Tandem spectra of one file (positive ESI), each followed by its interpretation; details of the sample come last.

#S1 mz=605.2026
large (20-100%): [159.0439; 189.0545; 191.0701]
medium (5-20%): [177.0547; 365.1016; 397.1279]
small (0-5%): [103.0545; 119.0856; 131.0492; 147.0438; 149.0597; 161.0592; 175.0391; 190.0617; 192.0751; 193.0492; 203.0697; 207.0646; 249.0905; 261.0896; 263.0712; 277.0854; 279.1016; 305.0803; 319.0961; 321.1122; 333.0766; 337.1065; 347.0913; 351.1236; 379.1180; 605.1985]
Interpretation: Candidate ion formulas, none certain: C33H33O11+ 0.17. Elutes at 278 s.

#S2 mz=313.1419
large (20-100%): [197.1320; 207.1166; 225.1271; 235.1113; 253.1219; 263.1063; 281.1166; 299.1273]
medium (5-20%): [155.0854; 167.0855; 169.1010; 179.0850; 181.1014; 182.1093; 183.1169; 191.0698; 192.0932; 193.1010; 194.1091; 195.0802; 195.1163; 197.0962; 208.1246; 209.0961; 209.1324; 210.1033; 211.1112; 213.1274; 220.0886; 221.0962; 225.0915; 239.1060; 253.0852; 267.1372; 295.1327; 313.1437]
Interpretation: Mass differences fit CH4O to 281.1166, C2H4O2 to 253.1219. Best ion formula, uncertain: C19H21O4+. May be an in-source fragment. (p = 0.83). Elutes at 248 s.

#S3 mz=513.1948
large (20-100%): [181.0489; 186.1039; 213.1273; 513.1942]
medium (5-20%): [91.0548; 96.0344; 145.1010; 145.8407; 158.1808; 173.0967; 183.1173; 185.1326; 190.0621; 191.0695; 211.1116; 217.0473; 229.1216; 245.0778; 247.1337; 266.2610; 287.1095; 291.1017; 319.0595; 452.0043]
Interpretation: Fragments with one fitting formula: 145.1010 C11H13+, 91.0548 C7H7+. Elutes at 226 s.

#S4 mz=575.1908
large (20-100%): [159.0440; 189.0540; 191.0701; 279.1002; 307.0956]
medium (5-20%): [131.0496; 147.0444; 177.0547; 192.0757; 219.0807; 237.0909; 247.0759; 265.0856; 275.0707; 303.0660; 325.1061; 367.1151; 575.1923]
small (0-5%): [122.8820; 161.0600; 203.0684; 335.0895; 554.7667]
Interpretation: Likely formula C32H30O10 ([M+H]+, ion C32H31O10+). This scan alone may not settle the call. (p = 0.80). Elutes at 315 s.

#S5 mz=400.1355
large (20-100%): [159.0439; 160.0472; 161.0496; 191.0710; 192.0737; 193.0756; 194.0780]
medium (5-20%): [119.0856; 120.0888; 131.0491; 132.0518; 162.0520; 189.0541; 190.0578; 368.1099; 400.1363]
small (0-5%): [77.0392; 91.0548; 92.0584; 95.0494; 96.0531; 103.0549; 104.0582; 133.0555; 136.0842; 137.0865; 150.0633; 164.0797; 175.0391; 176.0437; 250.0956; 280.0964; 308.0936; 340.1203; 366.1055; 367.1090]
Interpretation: Mass differences fit CH4O to 368.1099. Fragments with one fitting formula: 119.0856 C9H11+. Elutes at 321 s.

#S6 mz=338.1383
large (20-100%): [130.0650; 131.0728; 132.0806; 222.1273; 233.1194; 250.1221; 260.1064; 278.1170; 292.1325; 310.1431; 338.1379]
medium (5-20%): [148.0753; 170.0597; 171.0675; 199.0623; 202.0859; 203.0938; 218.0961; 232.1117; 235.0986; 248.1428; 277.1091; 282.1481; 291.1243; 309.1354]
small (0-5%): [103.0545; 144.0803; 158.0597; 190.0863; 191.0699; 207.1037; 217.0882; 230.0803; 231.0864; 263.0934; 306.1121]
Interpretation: Mass differences fit CO to 310.1431, CH2O2 to 292.1325, C2H4O2 to 278.1170. Ion formula C20H20NO4+; adduct and structure open. (p = 1.00). Elutes at 227 s.

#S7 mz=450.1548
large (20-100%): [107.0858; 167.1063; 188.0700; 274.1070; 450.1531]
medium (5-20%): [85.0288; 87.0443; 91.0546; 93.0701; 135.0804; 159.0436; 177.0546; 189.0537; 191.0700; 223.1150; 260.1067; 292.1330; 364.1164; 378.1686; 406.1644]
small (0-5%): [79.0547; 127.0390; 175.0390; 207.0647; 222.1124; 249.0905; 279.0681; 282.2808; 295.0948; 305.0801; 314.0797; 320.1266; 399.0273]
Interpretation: Fragments with one fitting formula: 135.0804 C9H11O+, 107.0858 C8H11+, 93.0701 C7H9+, 87.0443 C4H7O2+, 85.0288 C4H5O2+. Elutes at 222 s.

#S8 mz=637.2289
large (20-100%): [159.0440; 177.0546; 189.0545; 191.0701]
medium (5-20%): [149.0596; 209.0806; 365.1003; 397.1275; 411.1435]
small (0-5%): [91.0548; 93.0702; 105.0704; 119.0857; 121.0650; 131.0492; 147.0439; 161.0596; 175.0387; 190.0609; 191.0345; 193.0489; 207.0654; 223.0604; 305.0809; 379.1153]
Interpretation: Candidate ion formulas, none certain: C34H37O12+ 0.17. Elutes at 295 s.

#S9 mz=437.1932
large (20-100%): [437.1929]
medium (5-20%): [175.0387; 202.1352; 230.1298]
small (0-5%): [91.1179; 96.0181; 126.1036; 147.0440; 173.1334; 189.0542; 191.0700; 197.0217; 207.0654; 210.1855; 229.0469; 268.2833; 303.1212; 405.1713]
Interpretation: Best ion formula, uncertain: C24H30NaO6+. This ion alone may not settle the call. (p = 0.78). Elutes at 327 s.

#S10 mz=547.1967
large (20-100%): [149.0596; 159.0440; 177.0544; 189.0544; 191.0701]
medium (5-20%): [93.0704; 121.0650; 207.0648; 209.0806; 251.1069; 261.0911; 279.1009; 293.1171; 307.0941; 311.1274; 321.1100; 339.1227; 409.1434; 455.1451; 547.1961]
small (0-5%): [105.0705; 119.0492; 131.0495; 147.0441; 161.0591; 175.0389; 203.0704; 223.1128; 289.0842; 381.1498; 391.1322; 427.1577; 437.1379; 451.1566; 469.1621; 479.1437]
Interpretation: Fragments with one fitting formula: 121.0650 C8H9O+, 93.0704 C7H9+. Elutes at 297 s.

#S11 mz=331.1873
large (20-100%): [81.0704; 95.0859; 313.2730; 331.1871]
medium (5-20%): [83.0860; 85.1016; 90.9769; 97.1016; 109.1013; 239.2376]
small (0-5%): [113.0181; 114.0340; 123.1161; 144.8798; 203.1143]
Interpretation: Best ion formula, uncertain: C18H28NaO4+. This ion alone may not settle the call. (p = 0.81). Elutes at 340 s.

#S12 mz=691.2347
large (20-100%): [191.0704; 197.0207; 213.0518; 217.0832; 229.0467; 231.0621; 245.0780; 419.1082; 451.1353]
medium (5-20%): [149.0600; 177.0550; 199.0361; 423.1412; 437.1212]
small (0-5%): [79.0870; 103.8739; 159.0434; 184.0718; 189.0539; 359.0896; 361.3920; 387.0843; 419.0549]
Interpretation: Not annotated. Elutes at 333 s.

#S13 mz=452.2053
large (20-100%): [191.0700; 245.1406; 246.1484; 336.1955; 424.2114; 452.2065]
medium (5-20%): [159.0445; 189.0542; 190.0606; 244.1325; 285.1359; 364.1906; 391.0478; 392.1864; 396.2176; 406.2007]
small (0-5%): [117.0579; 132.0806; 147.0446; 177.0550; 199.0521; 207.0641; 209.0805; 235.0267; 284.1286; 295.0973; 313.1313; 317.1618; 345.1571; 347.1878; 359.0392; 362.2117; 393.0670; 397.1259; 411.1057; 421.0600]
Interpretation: Mass differences fit CO to 424.2114, CH2O2 to 406.2007. Elutes at 256 s.

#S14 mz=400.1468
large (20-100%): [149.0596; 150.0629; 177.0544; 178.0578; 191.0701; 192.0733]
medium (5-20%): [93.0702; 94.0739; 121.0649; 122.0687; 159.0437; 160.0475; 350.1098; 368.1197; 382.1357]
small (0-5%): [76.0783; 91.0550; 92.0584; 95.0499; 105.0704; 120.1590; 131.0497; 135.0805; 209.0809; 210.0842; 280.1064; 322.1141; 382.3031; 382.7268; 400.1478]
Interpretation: Best ion formula, uncertain: C22H23O7+. The selected precursor is its M+1 isotope peak. (p = 0.64). Elutes at 334 s.

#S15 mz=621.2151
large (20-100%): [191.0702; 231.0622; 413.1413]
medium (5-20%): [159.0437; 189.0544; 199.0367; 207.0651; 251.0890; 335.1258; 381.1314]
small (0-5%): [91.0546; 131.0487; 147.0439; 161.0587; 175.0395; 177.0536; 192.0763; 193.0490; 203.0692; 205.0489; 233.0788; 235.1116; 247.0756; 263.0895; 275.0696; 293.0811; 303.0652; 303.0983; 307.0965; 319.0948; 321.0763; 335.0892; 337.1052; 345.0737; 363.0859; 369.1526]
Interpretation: Best ion formula, uncertain: C28H38NaO14+. (p = 0.56). Elutes at 245 s.

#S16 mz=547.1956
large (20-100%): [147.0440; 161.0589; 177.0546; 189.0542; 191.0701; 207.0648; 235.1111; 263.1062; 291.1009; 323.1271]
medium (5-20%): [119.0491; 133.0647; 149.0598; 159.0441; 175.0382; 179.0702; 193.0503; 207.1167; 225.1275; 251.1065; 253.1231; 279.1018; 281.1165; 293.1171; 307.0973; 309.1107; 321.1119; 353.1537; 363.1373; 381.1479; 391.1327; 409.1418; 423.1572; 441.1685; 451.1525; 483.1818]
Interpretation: Best ion formula, uncertain: C31H31O9+. This ion alone may not settle the call. (p = 0.80). Elutes at 334 s.

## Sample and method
Sample origin: Stachytarpheta cayennensis
MS platform: Q Exactive
Preparation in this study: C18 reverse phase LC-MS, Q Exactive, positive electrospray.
This injection: method: C18 reverse phase, positive mode, Q Exactive; material: plant; extract: methanol-water (4:1); latitude and longitude as deposited: 21.59 N, 157.96 W
Study: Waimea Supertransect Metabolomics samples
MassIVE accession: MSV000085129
